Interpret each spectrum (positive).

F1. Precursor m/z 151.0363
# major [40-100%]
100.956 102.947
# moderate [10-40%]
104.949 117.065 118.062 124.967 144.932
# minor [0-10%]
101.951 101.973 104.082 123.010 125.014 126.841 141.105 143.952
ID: Likely inorganic or metal-containing ion. (p = 0.80). Elutes at 7.2 min.

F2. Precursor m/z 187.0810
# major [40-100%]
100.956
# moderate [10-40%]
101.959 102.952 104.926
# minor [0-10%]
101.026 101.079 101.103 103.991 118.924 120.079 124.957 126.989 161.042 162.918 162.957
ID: Likely inorganic or metal-containing ion. (p = 0.80). Elutes at 7.3 min.

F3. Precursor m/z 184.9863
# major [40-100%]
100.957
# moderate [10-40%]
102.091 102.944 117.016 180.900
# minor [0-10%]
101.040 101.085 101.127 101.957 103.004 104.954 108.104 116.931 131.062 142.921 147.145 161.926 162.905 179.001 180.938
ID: Likely inorganic or metal-containing ion. This scan alone may not settle the call. (p = 0.78). Elutes at 7.3 min.

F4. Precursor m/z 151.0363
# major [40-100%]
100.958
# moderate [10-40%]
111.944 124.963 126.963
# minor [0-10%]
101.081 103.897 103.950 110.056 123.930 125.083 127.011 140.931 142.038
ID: Likely inorganic or metal-containing ion. (p = 0.80). Elutes at 7.3 min.

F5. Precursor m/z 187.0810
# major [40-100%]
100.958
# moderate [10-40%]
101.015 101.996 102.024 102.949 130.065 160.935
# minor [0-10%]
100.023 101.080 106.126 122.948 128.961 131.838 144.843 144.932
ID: Likely inorganic or metal-containing ion. This scan alone may not settle the call. (p = 0.78). Elutes at 7.4 min.

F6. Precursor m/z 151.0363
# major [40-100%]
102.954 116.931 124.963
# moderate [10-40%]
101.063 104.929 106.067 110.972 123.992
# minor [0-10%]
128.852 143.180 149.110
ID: Likely inorganic or metal-containing ion. This scan alone may not settle the call. (p = 0.78). Elutes at 7.4 min.

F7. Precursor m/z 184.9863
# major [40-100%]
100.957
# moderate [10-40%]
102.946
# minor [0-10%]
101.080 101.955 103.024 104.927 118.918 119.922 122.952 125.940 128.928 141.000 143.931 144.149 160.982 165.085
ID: Likely inorganic or metal-containing ion. (p = 0.80). Elutes at 7.4 min.

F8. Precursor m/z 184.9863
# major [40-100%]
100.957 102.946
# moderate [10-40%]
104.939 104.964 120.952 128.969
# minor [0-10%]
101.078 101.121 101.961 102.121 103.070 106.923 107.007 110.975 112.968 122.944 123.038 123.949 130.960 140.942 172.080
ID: Likely inorganic or metal-containing ion. (p = 0.80). Elutes at 7.5 min.

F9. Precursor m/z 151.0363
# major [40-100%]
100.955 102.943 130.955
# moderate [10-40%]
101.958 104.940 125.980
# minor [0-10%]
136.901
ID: Likely inorganic or metal-containing ion. This scan alone may not settle the call. (p = 0.78). Elutes at 7.6 min.

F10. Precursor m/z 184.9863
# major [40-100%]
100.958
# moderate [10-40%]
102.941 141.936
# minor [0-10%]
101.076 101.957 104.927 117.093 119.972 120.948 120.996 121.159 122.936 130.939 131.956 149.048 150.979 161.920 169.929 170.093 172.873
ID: Likely inorganic or metal-containing ion. (p = 0.80). Elutes at 7.6 min.

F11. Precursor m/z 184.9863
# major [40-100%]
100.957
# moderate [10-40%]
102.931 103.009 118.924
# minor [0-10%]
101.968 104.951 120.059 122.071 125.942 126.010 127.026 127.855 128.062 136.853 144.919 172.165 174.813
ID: Likely inorganic or metal-containing ion. (p = 0.65). Elutes at 7.7 min.

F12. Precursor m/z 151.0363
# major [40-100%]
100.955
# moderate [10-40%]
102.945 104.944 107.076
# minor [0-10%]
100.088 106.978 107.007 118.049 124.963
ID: Likely inorganic or metal-containing ion. This scan alone may not settle the call. (p = 0.78). Elutes at 7.7 min.

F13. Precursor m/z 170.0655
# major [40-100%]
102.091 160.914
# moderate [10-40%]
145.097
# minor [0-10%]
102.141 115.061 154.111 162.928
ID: Not annotated. Elutes at 7.8 min.

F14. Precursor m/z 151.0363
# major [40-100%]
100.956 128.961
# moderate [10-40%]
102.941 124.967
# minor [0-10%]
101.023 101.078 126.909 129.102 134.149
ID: Likely inorganic or metal-containing ion. This scan alone may not settle the call. (p = 0.78). Elutes at 7.8 min.

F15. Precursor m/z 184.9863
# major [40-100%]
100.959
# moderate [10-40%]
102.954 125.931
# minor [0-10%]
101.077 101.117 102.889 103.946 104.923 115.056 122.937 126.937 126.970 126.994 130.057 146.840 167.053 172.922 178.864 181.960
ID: Likely inorganic or metal-containing ion. (p = 0.65). Elutes at 7.8 min.

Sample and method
Mass spectrometer: 6530 QTOF/MS
Sample metadata: run type: blank
Dataset: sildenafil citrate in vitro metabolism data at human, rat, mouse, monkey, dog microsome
